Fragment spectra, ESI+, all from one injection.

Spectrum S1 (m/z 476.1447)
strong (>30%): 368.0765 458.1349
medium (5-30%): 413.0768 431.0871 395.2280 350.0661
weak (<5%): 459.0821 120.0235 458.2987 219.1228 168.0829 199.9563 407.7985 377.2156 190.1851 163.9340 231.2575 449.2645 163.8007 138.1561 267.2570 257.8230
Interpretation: No confident formula. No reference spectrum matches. Retention 37.4 min.

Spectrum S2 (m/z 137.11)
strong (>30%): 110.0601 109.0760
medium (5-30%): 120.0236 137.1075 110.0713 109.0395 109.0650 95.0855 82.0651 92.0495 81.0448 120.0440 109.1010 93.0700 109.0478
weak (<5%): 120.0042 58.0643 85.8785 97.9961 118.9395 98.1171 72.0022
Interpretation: No confident formula. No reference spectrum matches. Retention 35.6 min.

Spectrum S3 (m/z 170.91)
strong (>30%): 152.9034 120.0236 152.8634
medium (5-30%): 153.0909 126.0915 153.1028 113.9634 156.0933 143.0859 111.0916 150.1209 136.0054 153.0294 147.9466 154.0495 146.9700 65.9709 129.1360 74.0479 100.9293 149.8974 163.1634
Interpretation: No confident formula. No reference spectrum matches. Retention 37.4 min.

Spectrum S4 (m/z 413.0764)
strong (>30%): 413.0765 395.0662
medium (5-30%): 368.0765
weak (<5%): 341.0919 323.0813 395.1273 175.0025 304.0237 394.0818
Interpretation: No confident formula. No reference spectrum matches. Retention 38.2 min.

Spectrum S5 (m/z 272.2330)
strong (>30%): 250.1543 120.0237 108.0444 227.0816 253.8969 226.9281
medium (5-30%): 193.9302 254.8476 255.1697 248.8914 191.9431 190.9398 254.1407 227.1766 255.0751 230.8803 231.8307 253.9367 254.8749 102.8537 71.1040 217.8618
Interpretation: No confident formula. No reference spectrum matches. Retention 37.9 min.

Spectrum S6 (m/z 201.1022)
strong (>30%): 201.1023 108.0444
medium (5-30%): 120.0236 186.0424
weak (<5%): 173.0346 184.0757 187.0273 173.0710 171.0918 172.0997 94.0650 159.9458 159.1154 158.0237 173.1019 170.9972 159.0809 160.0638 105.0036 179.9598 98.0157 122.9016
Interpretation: No confident formula. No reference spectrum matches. Retention 37.7 min.

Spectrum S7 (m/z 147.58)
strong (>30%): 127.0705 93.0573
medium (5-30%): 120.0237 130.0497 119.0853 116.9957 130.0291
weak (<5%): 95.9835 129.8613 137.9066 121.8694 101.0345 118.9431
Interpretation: No confident formula. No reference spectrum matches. Retention 37.5 min.

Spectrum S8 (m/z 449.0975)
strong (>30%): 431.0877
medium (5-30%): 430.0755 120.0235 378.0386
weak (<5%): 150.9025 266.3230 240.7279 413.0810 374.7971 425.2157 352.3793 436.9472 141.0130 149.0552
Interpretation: No confident formula. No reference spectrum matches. Retention 36.1 min.

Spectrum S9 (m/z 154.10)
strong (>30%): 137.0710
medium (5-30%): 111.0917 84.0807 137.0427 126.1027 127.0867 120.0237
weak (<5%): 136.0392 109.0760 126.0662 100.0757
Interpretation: No confident formula. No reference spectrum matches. Retention 37.1 min.

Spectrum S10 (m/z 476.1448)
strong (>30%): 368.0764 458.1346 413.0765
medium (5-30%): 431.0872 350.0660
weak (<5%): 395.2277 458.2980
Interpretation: No confident formula. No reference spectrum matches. Retention 37.9 min.

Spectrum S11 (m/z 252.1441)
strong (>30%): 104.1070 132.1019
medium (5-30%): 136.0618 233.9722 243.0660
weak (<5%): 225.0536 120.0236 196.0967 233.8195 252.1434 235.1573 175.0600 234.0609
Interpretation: Low-mass fragments fit 104.1070 C5H14NO+. Possible markers: 104.1070 (choline). No confident formula. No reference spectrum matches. Retention 35.4 min.

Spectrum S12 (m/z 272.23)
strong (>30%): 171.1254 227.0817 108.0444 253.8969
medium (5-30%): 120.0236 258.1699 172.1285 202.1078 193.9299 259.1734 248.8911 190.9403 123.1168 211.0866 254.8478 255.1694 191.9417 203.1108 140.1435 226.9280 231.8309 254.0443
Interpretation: No confident formula. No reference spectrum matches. Retention 35.4 min.

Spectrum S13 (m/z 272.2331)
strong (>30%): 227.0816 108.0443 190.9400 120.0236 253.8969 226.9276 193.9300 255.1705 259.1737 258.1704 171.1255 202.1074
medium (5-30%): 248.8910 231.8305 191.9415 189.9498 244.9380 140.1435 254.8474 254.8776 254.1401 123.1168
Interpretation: Low-mass fragments fit 140.1435 C9H18N+, 123.1168 C9H15+. No confident formula. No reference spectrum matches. Retention 36.0 min.

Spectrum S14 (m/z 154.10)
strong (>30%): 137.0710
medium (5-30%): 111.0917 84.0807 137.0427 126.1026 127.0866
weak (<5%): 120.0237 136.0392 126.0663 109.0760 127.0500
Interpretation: No confident formula. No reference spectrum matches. Retention 35.3 min.

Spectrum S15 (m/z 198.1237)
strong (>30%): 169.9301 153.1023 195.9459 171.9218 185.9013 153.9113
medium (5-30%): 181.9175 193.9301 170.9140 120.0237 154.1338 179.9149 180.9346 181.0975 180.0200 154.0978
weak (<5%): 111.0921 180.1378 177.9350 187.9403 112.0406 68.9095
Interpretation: No confident formula. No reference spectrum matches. Retention 35.5 min.

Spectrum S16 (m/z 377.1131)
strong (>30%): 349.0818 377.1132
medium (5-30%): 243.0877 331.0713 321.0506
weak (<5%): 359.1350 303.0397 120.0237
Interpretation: No confident formula. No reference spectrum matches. Retention 38.0 min.

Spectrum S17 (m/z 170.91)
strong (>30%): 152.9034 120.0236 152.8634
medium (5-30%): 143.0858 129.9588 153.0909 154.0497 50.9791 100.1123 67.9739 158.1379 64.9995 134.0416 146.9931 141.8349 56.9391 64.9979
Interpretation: No confident formula. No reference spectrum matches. Retention 35.6 min.

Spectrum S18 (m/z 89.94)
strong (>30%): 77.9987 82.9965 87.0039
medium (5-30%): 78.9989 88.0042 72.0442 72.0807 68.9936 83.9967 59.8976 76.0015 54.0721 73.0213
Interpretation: No confident formula. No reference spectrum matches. Retention 35.3 min.

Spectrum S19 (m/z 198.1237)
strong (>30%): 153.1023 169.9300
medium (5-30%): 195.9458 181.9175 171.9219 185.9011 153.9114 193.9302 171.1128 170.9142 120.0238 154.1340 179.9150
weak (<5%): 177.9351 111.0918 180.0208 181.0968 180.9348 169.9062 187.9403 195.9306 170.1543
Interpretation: No confident formula. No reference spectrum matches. Retention 37.3 min.

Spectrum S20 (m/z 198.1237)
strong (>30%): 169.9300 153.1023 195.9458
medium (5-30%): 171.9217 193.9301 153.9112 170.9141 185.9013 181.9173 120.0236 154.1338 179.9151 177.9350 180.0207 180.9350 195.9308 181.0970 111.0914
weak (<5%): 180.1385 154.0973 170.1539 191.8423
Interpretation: Low-mass fragments fit 111.0914 C6H11N2+. No confident formula. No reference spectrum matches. Retention 36.1 min.

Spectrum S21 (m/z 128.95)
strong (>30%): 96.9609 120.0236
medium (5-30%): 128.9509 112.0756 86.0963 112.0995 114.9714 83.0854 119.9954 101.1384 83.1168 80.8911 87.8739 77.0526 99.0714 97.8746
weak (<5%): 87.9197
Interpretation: No confident formula. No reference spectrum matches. Retention 37.8 min.

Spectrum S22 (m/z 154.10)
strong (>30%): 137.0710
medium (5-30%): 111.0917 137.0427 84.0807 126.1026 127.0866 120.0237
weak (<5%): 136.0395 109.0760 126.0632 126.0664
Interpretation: No confident formula. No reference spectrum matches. Retention 36.5 min.

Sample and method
Source given for the study: environmental samples
Instrument: LTQ Orbitrap Velos Pro
Run details: health: hydraulic fracturing impacted; material: stream water; treatment: DBNPA biocide; setting: Alex Branch stream; time: day 14; microcosm type: abiotic
Dataset: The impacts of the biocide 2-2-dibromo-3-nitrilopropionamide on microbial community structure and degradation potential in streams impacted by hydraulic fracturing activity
